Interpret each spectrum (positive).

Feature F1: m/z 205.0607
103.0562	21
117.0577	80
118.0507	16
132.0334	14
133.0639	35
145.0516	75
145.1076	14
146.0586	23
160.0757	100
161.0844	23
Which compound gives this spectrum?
Ion formula probably C13H10NaO+. This ion alone may not settle the call. Some main peaks are unassigned, so the spectrum may be mixed. Eluted at 3.6 min.

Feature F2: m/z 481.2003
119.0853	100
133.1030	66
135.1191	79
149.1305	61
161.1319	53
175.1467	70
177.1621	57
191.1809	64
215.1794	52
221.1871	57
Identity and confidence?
Low-mass fragments fit 135.1191 C10H15+. Formula candidates: C19H33N2O12+ (score 0.18, explains 87%). Eluted at 6.6 min.

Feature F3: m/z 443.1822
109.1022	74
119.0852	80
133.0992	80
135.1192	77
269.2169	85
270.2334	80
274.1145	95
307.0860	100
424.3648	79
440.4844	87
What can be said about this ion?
Low-mass fragments fit 109.1022 C8H13+. Eluted at 6.8 min.

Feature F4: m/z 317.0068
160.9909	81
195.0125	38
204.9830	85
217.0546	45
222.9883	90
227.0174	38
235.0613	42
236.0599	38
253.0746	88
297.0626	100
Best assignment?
No annotation. Eluted at 6.2 min.

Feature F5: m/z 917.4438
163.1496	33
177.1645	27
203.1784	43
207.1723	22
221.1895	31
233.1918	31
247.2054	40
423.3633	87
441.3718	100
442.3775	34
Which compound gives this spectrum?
Low-mass fragments fit 163.1496 C12H19+. Eluted at 6.6 min.

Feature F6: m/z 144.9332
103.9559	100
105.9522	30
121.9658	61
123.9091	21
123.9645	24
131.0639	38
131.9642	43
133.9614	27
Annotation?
Reads as inorganic or metal-containing ion. Confidence 0.80. Eluted at 8.3 min.

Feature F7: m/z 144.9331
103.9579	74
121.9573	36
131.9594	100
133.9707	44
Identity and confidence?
Reads as inorganic or metal-containing ion. Confidence 0.80. Eluted at 7.1 min.

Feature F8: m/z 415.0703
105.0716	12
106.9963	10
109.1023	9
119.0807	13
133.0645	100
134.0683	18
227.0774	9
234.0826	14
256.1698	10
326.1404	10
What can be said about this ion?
Tentatively Cc1ccc(C(=O)CC(Sc2ccc(Cl)cc2)c2ccc(Cl)cc2)cc1C (C23H20Cl2OS, [M+H]+). This scan alone may not settle the call. Confidence 0.50. Eluted at 5.7 min.
Possible structures for C23H20Cl2OS [M+H]+ (probability): 50% Cc1ccc(C(=O)CC(Sc2ccc(Cl)cc2)c2ccc(Cl)cc2)cc1C; 50% not listed
Peak formulas, by exact mass: 105.0716: C8H9+; 109.1023: C8H13+; 133.0645: C9H9O+

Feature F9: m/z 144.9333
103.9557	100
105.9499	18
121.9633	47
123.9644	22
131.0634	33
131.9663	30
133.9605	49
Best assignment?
Reads as inorganic or metal-containing ion. Confidence 0.80. Eluted at 8.6 min.

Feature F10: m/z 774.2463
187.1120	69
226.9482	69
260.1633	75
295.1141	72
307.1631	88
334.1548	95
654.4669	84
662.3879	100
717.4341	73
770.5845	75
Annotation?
Ion formula probably C33H44NO20+. This scan alone may not settle the call. Eluted at 8.4 min.

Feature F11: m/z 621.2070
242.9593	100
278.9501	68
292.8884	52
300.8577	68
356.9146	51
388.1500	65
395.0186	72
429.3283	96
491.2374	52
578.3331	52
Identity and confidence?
Unknown. Eluted at 5.8 min.

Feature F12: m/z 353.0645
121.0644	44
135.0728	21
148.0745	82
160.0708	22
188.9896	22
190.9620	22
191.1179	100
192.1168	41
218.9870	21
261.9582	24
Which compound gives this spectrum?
Unknown. Eluted at 3.7 min.

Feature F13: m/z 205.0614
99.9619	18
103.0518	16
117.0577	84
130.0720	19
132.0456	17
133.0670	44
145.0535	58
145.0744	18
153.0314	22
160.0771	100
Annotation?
Ion formula probably C13H10NaO+. This ion alone may not settle the call. Some main peaks are unassigned, so the spectrum may be mixed. Eluted at 3.6 min.

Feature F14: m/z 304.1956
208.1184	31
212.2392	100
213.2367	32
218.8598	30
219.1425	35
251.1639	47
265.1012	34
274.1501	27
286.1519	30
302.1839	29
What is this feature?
Formula candidates: C15H30NO3S+ (score 0.17, explains 38%). Eluted at 8.1 min.

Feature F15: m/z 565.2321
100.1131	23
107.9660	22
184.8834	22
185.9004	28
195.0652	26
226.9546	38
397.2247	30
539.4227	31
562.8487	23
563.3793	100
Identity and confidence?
Low-mass fragments fit 100.1131 C6H14N+. Eluted at 8.2 min.

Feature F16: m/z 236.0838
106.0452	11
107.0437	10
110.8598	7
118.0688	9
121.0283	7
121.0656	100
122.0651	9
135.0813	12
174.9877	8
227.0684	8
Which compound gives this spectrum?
Formula candidates: C11H14N3OS+ (score 0.57, explains 55%). Top candidate: [M+H]+ of C11H13N3OS. If C11H14N3OS+: main product ions: 135.0813 C9H11O+, 121.0656 C8H9O+. Eluted at 4.7 min.

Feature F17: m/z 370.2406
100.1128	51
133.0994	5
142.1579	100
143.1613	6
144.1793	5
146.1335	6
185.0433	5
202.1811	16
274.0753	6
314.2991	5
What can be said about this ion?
Low-mass fragments fit 142.1579 C9H20N+, 100.1128 C6H14N+. Eluted at 6.1 min.

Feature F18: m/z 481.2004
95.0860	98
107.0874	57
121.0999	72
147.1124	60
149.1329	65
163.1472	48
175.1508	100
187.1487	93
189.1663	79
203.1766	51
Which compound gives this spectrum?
Low-mass fragments fit 107.0874 C8H11+. Eluted at 6.6 min.

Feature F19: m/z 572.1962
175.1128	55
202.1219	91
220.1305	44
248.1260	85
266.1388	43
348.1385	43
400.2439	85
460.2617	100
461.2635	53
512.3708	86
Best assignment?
Ion formula probably C25H34NO14+. This scan alone may not settle the call. Confidence 0.69. Eluted at 8.1 min.
Peak formulas, by exact mass: 175.1128: C12H15O+; 202.1219: C13H16NO+; 266.1388: C14H20NO4+

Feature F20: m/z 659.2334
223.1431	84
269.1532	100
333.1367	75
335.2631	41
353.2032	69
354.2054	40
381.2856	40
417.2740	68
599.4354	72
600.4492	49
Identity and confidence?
Unassigned. Eluted at 8.0 min.

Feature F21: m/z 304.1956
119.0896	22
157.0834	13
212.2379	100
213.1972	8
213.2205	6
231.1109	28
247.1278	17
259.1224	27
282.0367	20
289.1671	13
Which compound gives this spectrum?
Formula candidates: C15H30NO3S+ (score 0.16, explains 48%). Eluted at 8.8 min.

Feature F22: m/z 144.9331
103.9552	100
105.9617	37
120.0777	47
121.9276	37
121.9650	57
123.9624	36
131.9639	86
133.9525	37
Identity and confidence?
Reads as inorganic or metal-containing ion. Confidence 0.80. Eluted at 8.7 min.

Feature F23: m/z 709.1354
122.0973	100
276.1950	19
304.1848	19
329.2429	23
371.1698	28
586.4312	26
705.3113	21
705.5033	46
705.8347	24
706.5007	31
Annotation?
Low-mass fragments fit 122.0973 C8H12N+. Eluted at 8.9 min.

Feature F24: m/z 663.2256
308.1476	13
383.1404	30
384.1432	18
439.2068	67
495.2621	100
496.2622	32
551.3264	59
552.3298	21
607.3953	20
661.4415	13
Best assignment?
No confident match or formula. Eluted at 8.5 min.

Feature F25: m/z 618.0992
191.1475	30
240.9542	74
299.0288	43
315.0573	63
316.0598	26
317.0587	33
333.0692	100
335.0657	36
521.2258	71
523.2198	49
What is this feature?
Ion formula probably C29H27Cl3N3O6+. This scan alone may not settle the call. Confidence 0.67. Eluted at 8.9 min.
Possible structures for C29H26Cl3N3O6 [M+H]+ (probability): 13% CC(C)(O)c1onc(-c2c(Cl)cccc2Cl)c1COc1ccc(C2(O)CCN(c3ccc(C(=O)O)cn3)C2)c(Cl)c1; 11% CC(C)(O)c1onc(-c2cccc(Cl)c2Cl)c1COc1ccc(C2(O)CCN(c3ccc(C(=O)O)cn3)C2)c(Cl)c1; 76% not listed

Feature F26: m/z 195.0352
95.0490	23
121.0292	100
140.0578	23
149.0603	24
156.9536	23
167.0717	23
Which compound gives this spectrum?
Formula candidates: C7H7N4OS+ (score 0.09, explains 58%). Eluted at 5.4 min.

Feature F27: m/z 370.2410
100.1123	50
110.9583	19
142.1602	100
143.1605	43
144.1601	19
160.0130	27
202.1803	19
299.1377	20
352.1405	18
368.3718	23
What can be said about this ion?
Low-mass fragments fit 142.1602 C9H20N+, 100.1123 C6H14N+. Eluted at 6.1 min.

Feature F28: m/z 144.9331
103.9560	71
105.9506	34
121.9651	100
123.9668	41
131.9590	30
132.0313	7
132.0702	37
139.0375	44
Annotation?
Reads as inorganic or metal-containing ion. Confidence 0.80. Eluted at 8.0 min.

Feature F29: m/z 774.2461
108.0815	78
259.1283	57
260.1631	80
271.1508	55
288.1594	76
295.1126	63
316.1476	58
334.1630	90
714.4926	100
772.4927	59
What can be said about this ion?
Ion formula probably C33H44NO20+. This scan alone may not settle the call. Confidence 0.80. Eluted at 8.4 min.
Peak formulas, by exact mass: 108.0815: C7H10N+; 271.1508: C21H19+; 288.1594: C17H22NO3+; 295.1126: C22H15O+

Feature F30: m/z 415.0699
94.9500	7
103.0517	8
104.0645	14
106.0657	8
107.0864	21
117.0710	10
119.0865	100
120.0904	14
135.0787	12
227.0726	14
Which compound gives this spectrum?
Low-mass fragments fit 107.0864 C8H11+. Formula candidates: C18H15N4O6S+ (score 0.09, explains 85%). Eluted at 5.3 min.

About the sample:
MS platform: maXis
Study design: Spectral library of NIH Natural Product Library compounds, each acquired as a single pure compound at 10 µM in methanol by LC-MS/MS. There is no biological comparison; the runs serve as reference spectra.
Run type: standard
Method: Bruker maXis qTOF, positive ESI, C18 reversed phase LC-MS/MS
Material: natural product library compound MLS002152902
Project: NIH Natural Products Library
Accession: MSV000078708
